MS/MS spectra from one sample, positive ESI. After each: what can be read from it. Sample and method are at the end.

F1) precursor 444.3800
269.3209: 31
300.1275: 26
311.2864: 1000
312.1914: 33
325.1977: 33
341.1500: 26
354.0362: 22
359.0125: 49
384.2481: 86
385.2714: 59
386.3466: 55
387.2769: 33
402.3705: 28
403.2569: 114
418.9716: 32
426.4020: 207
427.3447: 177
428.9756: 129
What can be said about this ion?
Likely siloxane background ion. This scan alone may not settle the call. Confidence 0.93. RT 10.5 min.

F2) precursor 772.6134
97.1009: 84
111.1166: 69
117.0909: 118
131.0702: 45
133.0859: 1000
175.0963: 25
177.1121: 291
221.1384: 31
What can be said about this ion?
Tentatively CCCCCCCCCCCCCCCCCCOCCOCCOCCOCCOCCOCCOCCOCCOCCOCCOCCO or a related isomer (C40H82O12, [M+NH4]+). Likely class: Organooxygen compounds. Confidence 0.59. RT 11.8 min.
Chance of each structure for C40H82O12 [M+NH4]+: 59% CCCCCCCCCCCCCCCCCCOCCOCCOCCOCCOCCOCCOCCOCCOCCOCCOCCO | 41% something else
Peaks: m/z 177.1121 C8H17O4+ | m/z 133.0859 C6H13O3+ | m/z 131.0702 C6H11O3+ | m/z 117.0909 C6H13O2+ | m/z 111.1166 C8H15+ | m/z 97.1009 C7H13+

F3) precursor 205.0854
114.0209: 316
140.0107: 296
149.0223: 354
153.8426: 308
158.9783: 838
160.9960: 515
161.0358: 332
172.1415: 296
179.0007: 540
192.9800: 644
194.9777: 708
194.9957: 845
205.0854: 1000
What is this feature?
Best ion formula, uncertain: C12H13O3+. This scan alone may not settle the call. RT 11.3 min.

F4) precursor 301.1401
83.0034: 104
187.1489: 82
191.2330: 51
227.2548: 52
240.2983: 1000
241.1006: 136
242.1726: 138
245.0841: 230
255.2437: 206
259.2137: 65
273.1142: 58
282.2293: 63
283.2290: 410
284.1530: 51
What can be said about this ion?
The ion is C16H22NaO4+. This ion alone may not settle the call. RT 10.7 min.

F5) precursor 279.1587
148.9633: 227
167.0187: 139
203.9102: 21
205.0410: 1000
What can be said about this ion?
The ion is C16H23O4+. This scan alone may not settle the call. Some main peaks are unassigned, so the spectrum may be mixed. RT 11.4 min.

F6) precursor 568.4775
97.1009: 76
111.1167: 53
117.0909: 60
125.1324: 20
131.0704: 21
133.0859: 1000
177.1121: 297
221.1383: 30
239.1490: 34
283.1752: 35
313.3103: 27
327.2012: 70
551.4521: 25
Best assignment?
Tentatively CCCCCCCCCCCCCCCCOCCOCCOCCOCCOCCOCCOCCO or a related isomer (C30H62O8, [M+NH4]+). Confidence 0.64. RT 10.5 min.
Chance of each structure for C30H62O8 [M+NH4]+: 64% CCCCCCCCCCCCCCCCOCCOCCOCCOCCOCCOCCOCCO | 36% something else
Peaks: m/z 327.2012 C14H31O8+ | m/z 117.0909 C6H13O2+ | m/z 111.1167 C8H15+ | m/z 97.1009 C7H13+

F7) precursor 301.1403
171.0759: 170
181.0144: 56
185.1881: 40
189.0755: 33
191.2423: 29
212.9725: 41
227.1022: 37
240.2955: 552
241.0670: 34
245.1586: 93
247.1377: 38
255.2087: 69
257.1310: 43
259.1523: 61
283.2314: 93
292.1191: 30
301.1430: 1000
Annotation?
The ion is C16H22NaO4+. This ion alone may not settle the call. RT 11.7 min.

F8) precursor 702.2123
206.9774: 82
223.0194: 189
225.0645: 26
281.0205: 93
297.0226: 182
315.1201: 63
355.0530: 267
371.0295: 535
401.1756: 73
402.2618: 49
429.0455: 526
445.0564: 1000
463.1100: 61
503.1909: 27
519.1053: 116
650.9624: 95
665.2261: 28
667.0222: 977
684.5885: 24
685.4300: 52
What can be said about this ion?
Likely siloxane background ion. This scan alone may not settle the call. Confidence 0.93. RT 11.9 min.

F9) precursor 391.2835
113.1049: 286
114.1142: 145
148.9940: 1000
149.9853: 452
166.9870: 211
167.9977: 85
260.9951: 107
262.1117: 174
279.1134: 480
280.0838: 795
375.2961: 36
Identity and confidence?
The ion is C24H39O4+. This scan alone may not settle the call. Some main peaks are unassigned, so the spectrum may be mixed. RT 11.8 min.

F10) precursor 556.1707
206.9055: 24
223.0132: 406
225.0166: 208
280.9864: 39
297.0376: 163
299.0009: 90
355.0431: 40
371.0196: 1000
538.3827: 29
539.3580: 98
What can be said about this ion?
Likely siloxane background ion. This scan alone may not settle the call. Confidence 0.93. RT 11.3 min.

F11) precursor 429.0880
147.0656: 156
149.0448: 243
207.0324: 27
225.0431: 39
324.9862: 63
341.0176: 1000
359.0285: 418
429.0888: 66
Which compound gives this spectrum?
Likely siloxane background ion. Confidence 0.95. RT 10.3 min.

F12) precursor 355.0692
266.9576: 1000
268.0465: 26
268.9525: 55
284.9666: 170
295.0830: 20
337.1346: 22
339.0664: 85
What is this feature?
Likely siloxane background ion. This scan alone may not settle the call. Confidence 0.93. RT 10.4 min.

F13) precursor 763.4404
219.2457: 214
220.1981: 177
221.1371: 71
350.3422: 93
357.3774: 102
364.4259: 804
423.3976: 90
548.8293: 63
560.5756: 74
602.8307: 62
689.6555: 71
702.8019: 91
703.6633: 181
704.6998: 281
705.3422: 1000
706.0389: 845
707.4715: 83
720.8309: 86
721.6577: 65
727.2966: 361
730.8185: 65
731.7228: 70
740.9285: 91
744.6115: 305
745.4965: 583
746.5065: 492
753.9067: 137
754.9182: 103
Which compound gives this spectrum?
Best ion formula, uncertain: C44H60N4NaO6+. This ion alone may not settle the call. RT 10.9 min.

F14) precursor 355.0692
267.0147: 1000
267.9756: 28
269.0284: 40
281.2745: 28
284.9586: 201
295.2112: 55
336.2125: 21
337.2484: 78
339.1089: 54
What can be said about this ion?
Likely siloxane background ion. This scan alone may not settle the call. Confidence 0.93. RT 11.8 min.

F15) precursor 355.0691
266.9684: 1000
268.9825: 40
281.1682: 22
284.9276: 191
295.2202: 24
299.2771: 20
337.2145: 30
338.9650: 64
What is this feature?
Likely siloxane background ion. This scan alone may not settle the call. Confidence 0.93. RT 11.2 min.

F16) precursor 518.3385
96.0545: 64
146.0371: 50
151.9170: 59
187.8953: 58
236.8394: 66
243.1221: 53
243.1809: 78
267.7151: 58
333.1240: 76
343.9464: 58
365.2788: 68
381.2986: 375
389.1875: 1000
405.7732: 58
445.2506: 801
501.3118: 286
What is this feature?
Best ion formula, uncertain: C30H49NO4P+. This ion alone may not settle the call. Confidence 0.55. RT 11.4 min.
Peaks: m/z 501.3118 C30H46O4P+ | m/z 445.2506 C26H38O4P+ | m/z 389.1875 C22H30O4P+ | m/z 365.2788 C19H42O4P+ | m/z 333.1240 C18H22O4P+

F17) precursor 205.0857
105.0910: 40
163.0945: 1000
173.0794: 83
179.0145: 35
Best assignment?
Best ion formula, uncertain: C12H13O3+. This scan alone may not settle the call. Some main peaks are unassigned, so the spectrum may be mixed. RT 11.9 min.

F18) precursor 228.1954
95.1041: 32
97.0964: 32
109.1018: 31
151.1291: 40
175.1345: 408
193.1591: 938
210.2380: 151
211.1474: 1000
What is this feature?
Best ion formula, uncertain: C13H26NO2+. This scan alone may not settle the call. RT 10.3 min.

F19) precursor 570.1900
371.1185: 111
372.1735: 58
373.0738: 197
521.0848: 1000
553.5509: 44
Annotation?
Best ion formula, uncertain: C28H32N3O8S+. This scan alone may not settle the call. Some main peaks are unassigned, so the spectrum may be mixed. RT 11.2 min.

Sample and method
Organism or sample type: Homo sapiens
MS platform: LTQ Velos ETD
Sample: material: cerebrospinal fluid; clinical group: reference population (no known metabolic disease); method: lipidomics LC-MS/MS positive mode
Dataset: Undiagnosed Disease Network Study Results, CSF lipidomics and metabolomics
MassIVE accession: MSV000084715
